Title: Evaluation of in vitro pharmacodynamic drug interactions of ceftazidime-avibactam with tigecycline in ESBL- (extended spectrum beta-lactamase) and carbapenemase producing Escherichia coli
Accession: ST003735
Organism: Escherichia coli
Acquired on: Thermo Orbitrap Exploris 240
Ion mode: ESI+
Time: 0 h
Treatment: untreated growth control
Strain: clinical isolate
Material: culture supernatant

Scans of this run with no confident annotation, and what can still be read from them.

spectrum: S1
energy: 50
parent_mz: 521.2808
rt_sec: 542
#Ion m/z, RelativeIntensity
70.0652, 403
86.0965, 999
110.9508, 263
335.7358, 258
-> [2M+H]+ of C11H20N2O5; probably Leu-Glu, CC(C)CC(N)C(=O)NC(CCC(=O)O)C(=O)O or a near isomer. This ion alone may not settle the call. Estimated probability 0.73.
Peaks: 86.0965 = C5H12N+; 70.0652 = C4H8N+

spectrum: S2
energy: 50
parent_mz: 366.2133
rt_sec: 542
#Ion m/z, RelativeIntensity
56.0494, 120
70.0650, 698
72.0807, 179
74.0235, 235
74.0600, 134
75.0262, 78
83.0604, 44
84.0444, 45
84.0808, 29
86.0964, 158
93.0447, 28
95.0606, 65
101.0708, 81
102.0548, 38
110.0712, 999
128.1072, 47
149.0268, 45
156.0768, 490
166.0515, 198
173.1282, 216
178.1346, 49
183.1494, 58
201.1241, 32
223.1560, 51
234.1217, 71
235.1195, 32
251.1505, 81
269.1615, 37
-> [M+H]+ of C17H27N5O4; a weak lead is CCC(C)C(NC(=O)C1CCCN1)C(=O)NC(Cc1cnc[nH]1)C(=O)O or something close to it. Estimated probability 0.51.
Peaks: 251.1505 = C12H19N4O2+; 223.1560 = C11H19N4O+; 183.1494 = C10H19N2O+; 178.1346 = C10H16N3+; 173.1282 = C8H17N2O2+; 166.0515 = C11H6N2+•; 156.0768 = C6H10N3O2+; 128.1072 = C7H14NO+; 110.0712 = C5H8N3+; 101.0708 = C4H9N2O+; 95.0606 = C5H7N2+; 86.0964 = C5H12N+; 84.0444 = C4H6NO+; 83.0604 = C4H7N2+; 74.0600 = C3H8NO+; 74.0235 = C2H4NO2+; 72.0807 = C4H10N+; 70.0650 = C4H8N+; 56.0494 = C3H6N+
Candidates for C17H27N5O4 [M+H]+, with the chance of each: 0.18 CCC(C)C(NC(=O)C1CCCN1)C(=O)NC(Cc1cnc[nH]1)C(=O)O; 0.08 CC(C)CC(NC(=O)C1CCCN1)C(=O)NC(Cc1cnc[nH]1)C(=O)O; 0.74 other

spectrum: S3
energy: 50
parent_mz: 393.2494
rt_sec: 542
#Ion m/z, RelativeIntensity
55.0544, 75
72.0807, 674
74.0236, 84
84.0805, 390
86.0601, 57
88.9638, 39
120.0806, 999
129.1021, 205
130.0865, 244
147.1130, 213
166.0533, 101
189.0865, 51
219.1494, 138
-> [M+H]+ of C20H32N4O4; a weak lead is valylphenylalanyllysine, CC(C)C(N)C(=O)NC(Cc1ccccc1)C(=O)NC(CCCCN)C(=O)O or something close to it. Estimated probability 0.69.
Peaks: 219.1494 = C13H19N2O+; 189.0865 = C7H13N2O4+; 166.0533 = C11H6N2+•; 147.1130 = C6H15N2O2+; 130.0865 = C6H12NO2+; 129.1021 = C6H13N2O+; 120.0806 = C8H10N+; 86.0601 = C4H8NO+; 84.0805 = C5H10N+; 74.0236 = C2H4NO2+; 72.0807 = C4H10N+; 55.0544 = C4H7+
Candidates for C20H32N4O4 [M+H]+, with the chance of each: 0.69 valylphenylalanyllysine, CC(C)C(N)C(=O)NC(Cc1ccccc1)C(=O)NC(CCCCN)C(=O)O; 0.31 other

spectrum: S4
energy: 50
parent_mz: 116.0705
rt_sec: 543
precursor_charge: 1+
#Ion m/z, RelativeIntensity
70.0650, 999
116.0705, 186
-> Ion C5H10NO2+, likely [M+H]+ of C5H9NO2; structure open. Class: Carboxylic acids and derivatives. This scan alone may not settle the call. Estimated probability 0.83.
Peaks: 116.0705 = C5H10NO2+ (precursor); 70.0650 = C4H8N+ (CH2O2 lost)
Candidates for C5H9NO2 [M+H]+, with the chance of each: 0.33 Proline, O=C(O)C1CCCN1; 0.67 other

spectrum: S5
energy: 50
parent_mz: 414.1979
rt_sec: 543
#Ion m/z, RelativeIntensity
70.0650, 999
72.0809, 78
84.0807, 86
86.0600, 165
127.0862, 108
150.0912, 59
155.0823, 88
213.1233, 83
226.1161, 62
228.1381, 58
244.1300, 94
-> Ion C17H28N5O7+, likely [M+H]+ of C17H27N5O7; structure open. Class: Polypeptides. This scan alone may not settle the call. Estimated probability 0.93.
Peaks: 228.1381 = C15H18NO+; 213.1233 = C10H17N2O3+; 155.0823 = C7H11N2O2+; 150.0912 = C9H12NO+; 127.0862 = C6H11N2O+; 86.0600 = C4H8NO+; 84.0807 = C5H10N+; 72.0809 = C4H10N+; 70.0650 = C4H8N+

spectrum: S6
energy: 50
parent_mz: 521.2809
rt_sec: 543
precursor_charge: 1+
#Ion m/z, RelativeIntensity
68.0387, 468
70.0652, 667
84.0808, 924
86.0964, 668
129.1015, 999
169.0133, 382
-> [2M+H]+ of C11H20N2O5; probably Leu-Glu, CC(C)CC(N)C(=O)NC(CCC(=O)O)C(=O)O or a near isomer. This ion alone may not settle the call. Estimated probability 0.70.
Peaks: 169.0133 = C7H5O5+; 129.1015 = C6H13N2O+; 86.0964 = C5H12N+; 84.0808 = C5H10N+; 70.0652 = C4H8N+

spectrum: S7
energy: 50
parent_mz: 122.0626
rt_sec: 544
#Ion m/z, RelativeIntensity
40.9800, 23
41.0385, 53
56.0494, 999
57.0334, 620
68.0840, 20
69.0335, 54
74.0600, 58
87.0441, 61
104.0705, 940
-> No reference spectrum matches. Formula: undetermined. Small ions: 74.0600 C3H8NO+. The spectrum may be mixed.

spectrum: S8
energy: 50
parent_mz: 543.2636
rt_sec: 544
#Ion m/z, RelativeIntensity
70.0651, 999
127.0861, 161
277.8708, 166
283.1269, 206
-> [2M+Na]+ of C11H20N2O5; probably Leu-Glu, CC(C)CC(N)C(=O)NC(CCC(=O)O)C(=O)O or a near isomer. This ion alone may not settle the call. Estimated probability 0.70.
Peaks: 283.1269 = C11H20N2NaO5+; 127.0861 = C6H11N2O+; 70.0651 = C4H8N+

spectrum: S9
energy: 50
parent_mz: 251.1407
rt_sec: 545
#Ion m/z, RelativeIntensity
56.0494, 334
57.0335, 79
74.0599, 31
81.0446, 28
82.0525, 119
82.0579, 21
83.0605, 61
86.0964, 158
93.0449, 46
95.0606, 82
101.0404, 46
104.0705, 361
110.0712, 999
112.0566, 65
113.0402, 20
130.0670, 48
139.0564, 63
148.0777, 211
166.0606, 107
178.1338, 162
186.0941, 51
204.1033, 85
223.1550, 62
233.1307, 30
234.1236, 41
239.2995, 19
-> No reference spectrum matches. Formula: undetermined. Small ions: 104.0705 C4H10NO2+, 95.0606 C5H7N2+, 86.0964 C5H12N+, 83.0605 C4H7N2+, 57.0335 C3H5O+, 56.0494 C3H6N+. Commonly read as 86.0964 (leucine or isoleucine immonium), though other structures fit. The spectrum may be mixed.

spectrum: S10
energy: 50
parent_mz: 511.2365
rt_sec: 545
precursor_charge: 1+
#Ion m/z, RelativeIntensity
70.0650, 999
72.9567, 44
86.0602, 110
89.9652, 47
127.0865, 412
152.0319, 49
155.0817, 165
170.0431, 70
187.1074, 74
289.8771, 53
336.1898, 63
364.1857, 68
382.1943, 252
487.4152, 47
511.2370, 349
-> Ion C21H36N4NaO9+, likely [M+Na]+ of C21H36N4O9; structure open. Estimated probability 0.77.
Peaks: 511.2370 = C21H36N4NaO9+ (precursor); 382.1943 = C16H29N3NaO6+; 364.1857 = C18H26N3O5+; 336.1898 = C15H27N3NaO4+; 187.1074 = C8H15N2O3+; 155.0817 = C7H11N2O2+; 152.0319 = C5H7NNaO3+; 127.0865 = C6H11N2O+; 86.0602 = C4H8NO+; 70.0650 = C4H8N+

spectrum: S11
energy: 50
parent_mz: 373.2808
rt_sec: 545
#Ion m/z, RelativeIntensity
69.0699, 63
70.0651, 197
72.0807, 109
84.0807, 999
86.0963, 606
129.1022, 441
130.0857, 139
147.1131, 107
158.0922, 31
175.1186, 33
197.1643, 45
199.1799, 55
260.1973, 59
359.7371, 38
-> [M+H]+ of C18H36N4O4; a weak lead is Leu-Lys-Leu, CC(C)CC(N)C(=O)NC(CCCCN)C(=O)NC(CC(C)C)C(=O)O or something close to it. Class: Polypeptides. Estimated probability 0.52.
Peaks: 260.1973 = C12H26N3O3+; 199.1799 = C11H23N2O+; 197.1643 = C11H21N2O+; 147.1131 = C6H15N2O2+; 130.0857 = C6H12NO2+; 129.1022 = C6H13N2O+; 86.0963 = C5H12N+; 84.0807 = C5H10N+; 72.0807 = C4H10N+; 70.0651 = C4H8N+; 69.0699 = C5H9+

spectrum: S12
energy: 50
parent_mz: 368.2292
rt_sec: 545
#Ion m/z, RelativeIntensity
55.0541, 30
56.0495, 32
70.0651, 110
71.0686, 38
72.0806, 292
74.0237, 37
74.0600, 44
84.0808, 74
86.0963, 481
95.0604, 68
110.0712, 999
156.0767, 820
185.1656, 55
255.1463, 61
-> Ion C17H30N5O4+, likely [M+H]+ of C17H29N5O4; structure open. Estimated probability 1.00.
Peaks: 185.1656 = C10H21N2O+; 156.0767 = C6H10N3O2+; 110.0712 = C5H8N3+; 95.0604 = C5H7N2+; 86.0963 = C5H12N+; 84.0808 = C5H10N+; 74.0600 = C3H8NO+; 72.0806 = C4H10N+; 70.0651 = C4H8N+
Candidates for C17H29N5O4 [M+H]+, with the chance of each: 0.30 CCC(C)C(N)C(=O)NC(C(=O)NC(Cc1cnc[nH]1)C(=O)O)C(C)C; 0.03 CC(C)CC(N)C(=O)NC(C(=O)NC(Cc1cnc[nH]1)C(=O)O)C(C)C; 0.67 other

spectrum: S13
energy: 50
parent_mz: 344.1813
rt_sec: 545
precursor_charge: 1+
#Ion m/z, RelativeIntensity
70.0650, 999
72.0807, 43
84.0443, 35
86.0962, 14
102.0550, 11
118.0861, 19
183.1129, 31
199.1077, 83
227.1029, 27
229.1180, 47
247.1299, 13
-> [M+H]+ of C15H25N3O6; a weak lead is Pro-Glu-Val, CC(C)C(NC(=O)C(CCC(=O)O)NC(=O)C1CCCN1)C(=O)O or something close to it. Class: Carboxylic acids and derivatives. Estimated probability 0.53.
Peaks: 229.1180 = C10H17N2O4+; 199.1077 = C9H15N2O3+; 72.0807 = C4H10N+; 70.0650 = C4H8N+
Candidates for C15H25N3O6 [M+H]+, with the chance of each: 0.45 Pro-Glu-Val, CC(C)C(NC(=O)C(CCC(=O)O)NC(=O)C1CCCN1)C(=O)O; 0.55 other

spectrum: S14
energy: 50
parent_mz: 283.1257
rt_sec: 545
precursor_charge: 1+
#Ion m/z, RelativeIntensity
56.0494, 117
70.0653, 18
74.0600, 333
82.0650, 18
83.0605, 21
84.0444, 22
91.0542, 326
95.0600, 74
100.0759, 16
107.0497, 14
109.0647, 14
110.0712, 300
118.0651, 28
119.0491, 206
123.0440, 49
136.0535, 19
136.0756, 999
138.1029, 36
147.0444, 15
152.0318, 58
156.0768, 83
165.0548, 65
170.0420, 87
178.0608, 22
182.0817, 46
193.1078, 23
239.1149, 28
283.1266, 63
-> Ion C11H20N2NaO5+, likely [M+Na]+ of C11H20N2O5; structure open. Class: Carboxylic acids and derivatives. This scan alone may not settle the call. Estimated probability 0.92. The spectrum may be mixed.
Peaks: 283.1266 = C11H20N2NaO5+ (precursor); 182.0817 = C9H12NO3+; 170.0420 = C5H9NNaO4+; 165.0548 = C9H9O3+; 152.0318 = C5H7NNaO3+; 136.0756 = C8H10NO+; 123.0440 = C7H7O2+; 119.0491 = C8H7O+; 95.0600 = C5H7N2+; 91.0542 = C7H7+; 74.0600 = C3H8NO+; 56.0494 = C3H6N+

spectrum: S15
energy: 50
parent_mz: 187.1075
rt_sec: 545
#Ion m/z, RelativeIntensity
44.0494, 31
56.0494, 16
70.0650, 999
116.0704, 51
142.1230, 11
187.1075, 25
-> [M+H]+ of C8H14N2O3; a weak lead is Alanyl-proline, CC(N)C(=O)N1CCCC1C(=O)O or something close to it. Class: Carboxylic acids and derivatives. Estimated probability 0.62.
Peaks: 187.1075 = C8H15N2O3+ (precursor); 116.0704 = C5H10NO2+ (C3H5NO lost); 70.0650 = C4H8N+
Candidates for C8H14N2O3 [M+H]+, with the chance of each: 0.62 Alanyl-proline, CC(N)C(=O)N1CCCC1C(=O)O; 0.38 other

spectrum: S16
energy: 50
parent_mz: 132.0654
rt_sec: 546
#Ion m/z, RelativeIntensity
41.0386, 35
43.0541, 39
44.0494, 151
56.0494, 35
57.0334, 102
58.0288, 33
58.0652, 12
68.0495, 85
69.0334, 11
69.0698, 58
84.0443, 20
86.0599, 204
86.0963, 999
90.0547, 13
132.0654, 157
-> Ion formula C5H10NO3+; adduct and structure open. Some main peaks are unassigned, so the spectrum may be mixed. The spectrum may be mixed.

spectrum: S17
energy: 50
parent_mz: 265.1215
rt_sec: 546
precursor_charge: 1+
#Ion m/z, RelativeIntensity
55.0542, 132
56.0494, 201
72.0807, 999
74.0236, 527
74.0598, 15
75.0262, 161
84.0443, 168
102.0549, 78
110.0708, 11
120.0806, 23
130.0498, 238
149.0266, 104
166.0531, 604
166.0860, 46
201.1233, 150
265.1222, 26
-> [M+H]+ of C10H20N2O4S; a weak lead is CC(C)C(N)C(=O)NC(CC[S+](C)[O-])C(=O)O or something close to it. Estimated probability 0.65.
Peaks: 265.1222 = C10H21N2O4S+ (precursor); 201.1233 = C9H17N2O3+ (CH4OS lost); 166.0860 = C9H12NO2+ (CH9NO2S lost); 166.0531 = C5H12NO3S+ (C5H9NO lost); 149.0266 = C5H9O3S+; 130.0498 = C5H8NO3+; 102.0549 = C4H8NO2+; 84.0443 = C4H6NO+; 74.0236 = C2H4NO2+; 72.0807 = C4H10N+; 56.0494 = C3H6N+; 55.0542 = C4H7+
Candidates for C10H20N2O4S [M+H]+, with the chance of each: 0.65 CC(C)C(N)C(=O)NC(CC[S+](C)[O-])C(=O)O; 0.35 other

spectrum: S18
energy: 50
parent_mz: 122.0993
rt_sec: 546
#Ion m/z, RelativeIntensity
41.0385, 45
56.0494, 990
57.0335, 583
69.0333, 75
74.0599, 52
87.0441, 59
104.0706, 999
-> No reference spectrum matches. Formula: undetermined. The spectrum may be mixed.

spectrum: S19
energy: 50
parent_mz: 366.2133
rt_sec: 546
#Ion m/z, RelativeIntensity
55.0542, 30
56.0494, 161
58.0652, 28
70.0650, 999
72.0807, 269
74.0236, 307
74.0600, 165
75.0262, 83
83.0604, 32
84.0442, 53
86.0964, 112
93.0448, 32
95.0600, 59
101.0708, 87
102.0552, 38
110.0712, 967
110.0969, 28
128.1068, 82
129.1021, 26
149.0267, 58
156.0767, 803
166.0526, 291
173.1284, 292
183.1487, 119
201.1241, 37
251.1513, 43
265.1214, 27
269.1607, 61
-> [M+H]+ of C17H27N5O4; a weak lead is CCC(C)C(NC(=O)C1CCCN1)C(=O)NC(Cc1cnc[nH]1)C(=O)O or something close to it. Estimated probability 0.51. The spectrum may be mixed.
Peaks: 269.1607 = C12H21N4O3+ (C5H7NO lost); 183.1487 = C10H19N2O+; 173.1284 = C8H17N2O2+; 166.0526 = C11H6N2+•; 156.0767 = C6H10N3O2+; 128.1068 = C7H14NO+; 110.0712 = C5H8N3+; 101.0708 = C4H9N2O+; 95.0600 = C5H7N2+; 86.0964 = C5H12N+; 84.0442 = C4H6NO+; 74.0600 = C3H8NO+; 74.0236 = C2H4NO2+; 72.0807 = C4H10N+; 70.0650 = C4H8N+; 56.0494 = C3H6N+
Candidates for C17H27N5O4 [M+H]+, with the chance of each: 0.18 CCC(C)C(NC(=O)C1CCCN1)C(=O)NC(Cc1cnc[nH]1)C(=O)O; 0.08 CC(C)CC(NC(=O)C1CCCN1)C(=O)NC(Cc1cnc[nH]1)C(=O)O; 0.74 other
